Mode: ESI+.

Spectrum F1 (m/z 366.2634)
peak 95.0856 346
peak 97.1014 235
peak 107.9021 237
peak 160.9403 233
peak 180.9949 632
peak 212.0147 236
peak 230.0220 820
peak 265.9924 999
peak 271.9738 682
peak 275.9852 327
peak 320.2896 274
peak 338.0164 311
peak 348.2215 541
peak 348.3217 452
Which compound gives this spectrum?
Tentative composition C21H36NO4+. This scan alone may not settle the call. Eluted at 1829 s.

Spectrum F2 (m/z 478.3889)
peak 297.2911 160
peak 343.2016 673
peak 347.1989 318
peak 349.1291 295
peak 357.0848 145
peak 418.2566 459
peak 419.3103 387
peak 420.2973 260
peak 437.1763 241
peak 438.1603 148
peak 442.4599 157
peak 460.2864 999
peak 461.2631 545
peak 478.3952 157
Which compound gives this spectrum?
Tentative composition C29H52NO4+. This scan alone may not settle the call. Some main peaks are unassigned, so the spectrum may be mixed. Eluted at 1827 s.

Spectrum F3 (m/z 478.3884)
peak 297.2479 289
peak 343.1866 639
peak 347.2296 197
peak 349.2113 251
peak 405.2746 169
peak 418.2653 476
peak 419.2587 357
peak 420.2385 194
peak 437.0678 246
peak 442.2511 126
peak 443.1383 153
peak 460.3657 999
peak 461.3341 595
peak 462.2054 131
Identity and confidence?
Tentative composition C29H52NO4+. This scan alone may not settle the call. Some main peaks are unassigned, so the spectrum may be mixed. Eluted at 1804 s.

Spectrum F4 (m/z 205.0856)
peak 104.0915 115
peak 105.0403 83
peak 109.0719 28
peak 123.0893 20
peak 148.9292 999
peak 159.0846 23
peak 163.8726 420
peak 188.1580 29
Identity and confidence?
Tentative composition C12H13O3+. This scan alone may not settle the call. Some main peaks are unassigned, so the spectrum may be mixed. Eluted at 1819 s.

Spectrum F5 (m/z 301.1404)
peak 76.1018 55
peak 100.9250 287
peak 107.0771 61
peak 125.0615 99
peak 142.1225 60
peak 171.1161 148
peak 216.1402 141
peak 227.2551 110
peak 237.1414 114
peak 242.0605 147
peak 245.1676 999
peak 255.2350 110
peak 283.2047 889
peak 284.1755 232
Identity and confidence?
Tentative composition C16H22NaO4+. This scan alone may not settle the call. Eluted at 1836 s.

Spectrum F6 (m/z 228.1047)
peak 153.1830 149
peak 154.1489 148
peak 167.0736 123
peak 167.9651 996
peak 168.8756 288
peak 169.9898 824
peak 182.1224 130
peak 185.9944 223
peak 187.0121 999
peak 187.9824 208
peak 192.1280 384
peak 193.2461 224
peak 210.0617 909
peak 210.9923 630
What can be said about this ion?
Mass differences fit HCl to 192.1280. Eluted at 1826 s.

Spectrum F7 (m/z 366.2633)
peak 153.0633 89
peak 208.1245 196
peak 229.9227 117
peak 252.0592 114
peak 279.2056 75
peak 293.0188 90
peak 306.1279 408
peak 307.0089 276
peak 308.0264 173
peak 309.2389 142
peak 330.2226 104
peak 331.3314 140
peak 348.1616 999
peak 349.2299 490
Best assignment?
Tentative composition C21H36NO4+. This scan alone may not settle the call. Some main peaks are unassigned, so the spectrum may be mixed. Eluted at 1816 s.

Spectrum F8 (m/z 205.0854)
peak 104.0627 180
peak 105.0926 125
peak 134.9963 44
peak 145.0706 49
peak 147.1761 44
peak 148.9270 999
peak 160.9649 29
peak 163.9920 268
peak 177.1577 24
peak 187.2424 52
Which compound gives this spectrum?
Ion formula C12H13O3+; adduct and structure open. This scan alone may not settle the call. Some main peaks are unassigned, so the spectrum may be mixed. Eluted at 1796 s.

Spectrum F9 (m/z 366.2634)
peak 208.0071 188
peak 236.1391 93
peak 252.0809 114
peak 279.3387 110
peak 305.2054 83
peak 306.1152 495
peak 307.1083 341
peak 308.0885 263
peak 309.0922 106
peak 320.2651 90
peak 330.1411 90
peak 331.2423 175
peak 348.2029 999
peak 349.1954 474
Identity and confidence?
Tentative composition C21H36NO4+. Some main peaks are unassigned, so the spectrum may be mixed. Eluted at 1830 s.

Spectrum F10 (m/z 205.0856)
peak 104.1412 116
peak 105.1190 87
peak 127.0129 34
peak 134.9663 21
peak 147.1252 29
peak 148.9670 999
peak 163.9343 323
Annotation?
Tentative composition C12H13O3+. Some main peaks are unassigned, so the spectrum may be mixed. Eluted at 1831 s.

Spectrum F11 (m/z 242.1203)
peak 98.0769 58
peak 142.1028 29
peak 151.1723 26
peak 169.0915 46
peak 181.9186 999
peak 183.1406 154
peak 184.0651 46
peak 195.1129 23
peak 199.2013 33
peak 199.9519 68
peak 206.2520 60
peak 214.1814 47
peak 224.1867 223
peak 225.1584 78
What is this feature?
Tentative composition C12H20NO2S+. This scan alone may not settle the call. Some main peaks are unassigned, so the spectrum may be mixed. Eluted at 1832 s.

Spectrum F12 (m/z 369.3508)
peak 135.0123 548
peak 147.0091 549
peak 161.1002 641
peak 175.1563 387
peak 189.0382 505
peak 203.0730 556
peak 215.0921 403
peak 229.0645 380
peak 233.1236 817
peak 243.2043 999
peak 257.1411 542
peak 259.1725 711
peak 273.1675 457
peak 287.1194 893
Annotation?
Tentative composition C27H45+. This scan alone may not settle the call. Some main peaks are unassigned, so the spectrum may be mixed. Eluted at 1818 s.

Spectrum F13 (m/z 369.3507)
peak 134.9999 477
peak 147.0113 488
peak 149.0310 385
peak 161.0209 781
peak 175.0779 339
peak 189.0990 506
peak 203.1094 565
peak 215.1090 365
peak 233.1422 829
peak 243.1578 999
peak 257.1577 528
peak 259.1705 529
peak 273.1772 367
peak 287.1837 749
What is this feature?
Ion formula C27H45+; adduct and structure open. This scan alone may not settle the call. Some main peaks are unassigned, so the spectrum may be mixed. Eluted at 1793 s.

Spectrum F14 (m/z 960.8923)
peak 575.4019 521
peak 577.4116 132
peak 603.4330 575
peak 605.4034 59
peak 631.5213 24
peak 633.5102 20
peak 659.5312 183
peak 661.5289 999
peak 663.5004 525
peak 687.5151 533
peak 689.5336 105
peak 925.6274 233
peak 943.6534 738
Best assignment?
Tentative composition C61H118NO6+. Some main peaks are unassigned, so the spectrum may be mixed. Eluted at 1796 s.

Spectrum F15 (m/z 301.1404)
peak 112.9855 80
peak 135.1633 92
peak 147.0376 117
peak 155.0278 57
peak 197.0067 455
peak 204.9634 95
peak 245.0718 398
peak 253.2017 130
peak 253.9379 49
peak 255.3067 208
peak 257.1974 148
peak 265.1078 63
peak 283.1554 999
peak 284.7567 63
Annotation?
Tentative composition C16H22NaO4+. This scan alone may not settle the call. Some main peaks are unassigned, so the spectrum may be mixed. Eluted at 1811 s.

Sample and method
Species: Homo sapiens
Mass spectrometer: LTQ Velos ETD
Material: blood plasma
Clinical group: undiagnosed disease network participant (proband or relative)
Method: LC-MS/MS lipidomics, positive mode
Title: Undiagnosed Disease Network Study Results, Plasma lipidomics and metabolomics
